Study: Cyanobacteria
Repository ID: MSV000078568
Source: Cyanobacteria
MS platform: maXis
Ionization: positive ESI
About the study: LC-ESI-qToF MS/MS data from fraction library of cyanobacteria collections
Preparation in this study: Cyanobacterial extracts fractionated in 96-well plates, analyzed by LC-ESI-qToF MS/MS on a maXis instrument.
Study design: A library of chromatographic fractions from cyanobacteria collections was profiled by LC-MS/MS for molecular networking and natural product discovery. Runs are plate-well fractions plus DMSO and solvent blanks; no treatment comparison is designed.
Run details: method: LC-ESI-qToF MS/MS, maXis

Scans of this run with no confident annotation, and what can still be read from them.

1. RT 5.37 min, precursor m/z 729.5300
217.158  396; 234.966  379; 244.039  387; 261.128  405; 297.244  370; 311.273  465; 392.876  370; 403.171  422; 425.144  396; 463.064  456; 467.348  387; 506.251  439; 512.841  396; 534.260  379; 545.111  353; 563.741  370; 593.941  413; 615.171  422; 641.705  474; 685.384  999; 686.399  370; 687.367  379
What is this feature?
Best ion formula, uncertain: C44H73O8+. This ion alone may not settle the call.

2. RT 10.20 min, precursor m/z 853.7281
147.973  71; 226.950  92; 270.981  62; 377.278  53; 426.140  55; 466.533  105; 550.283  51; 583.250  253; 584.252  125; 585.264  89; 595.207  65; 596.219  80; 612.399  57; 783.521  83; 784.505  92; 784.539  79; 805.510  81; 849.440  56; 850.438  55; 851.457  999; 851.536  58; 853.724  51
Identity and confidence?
Best ion formula, uncertain: C55H97O6+. This ion alone may not settle the call. Much of the strong signal is not assigned to this ion.

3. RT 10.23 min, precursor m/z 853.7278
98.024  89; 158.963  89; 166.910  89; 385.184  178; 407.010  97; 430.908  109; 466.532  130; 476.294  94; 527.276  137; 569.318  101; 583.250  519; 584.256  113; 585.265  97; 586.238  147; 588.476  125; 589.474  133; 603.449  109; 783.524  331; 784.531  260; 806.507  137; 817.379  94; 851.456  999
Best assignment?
Best ion formula, uncertain: C55H97O6+. This ion alone may not settle the call. Much of the strong signal is not assigned to this ion.

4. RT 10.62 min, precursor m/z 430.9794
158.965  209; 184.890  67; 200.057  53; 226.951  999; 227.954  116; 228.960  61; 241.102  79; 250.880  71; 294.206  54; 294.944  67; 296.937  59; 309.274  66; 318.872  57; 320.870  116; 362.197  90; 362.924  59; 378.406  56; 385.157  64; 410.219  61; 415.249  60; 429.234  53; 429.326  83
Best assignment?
Reads as inorganic or metal-containing ion. A better scan would help confirm this. Confidence 0.59.

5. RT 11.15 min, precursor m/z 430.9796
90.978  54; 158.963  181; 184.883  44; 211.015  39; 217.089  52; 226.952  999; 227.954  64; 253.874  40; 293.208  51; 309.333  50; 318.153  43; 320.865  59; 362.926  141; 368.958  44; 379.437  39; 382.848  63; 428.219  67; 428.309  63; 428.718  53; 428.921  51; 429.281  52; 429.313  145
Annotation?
Reads as inorganic or metal-containing ion. Confidence 0.80.
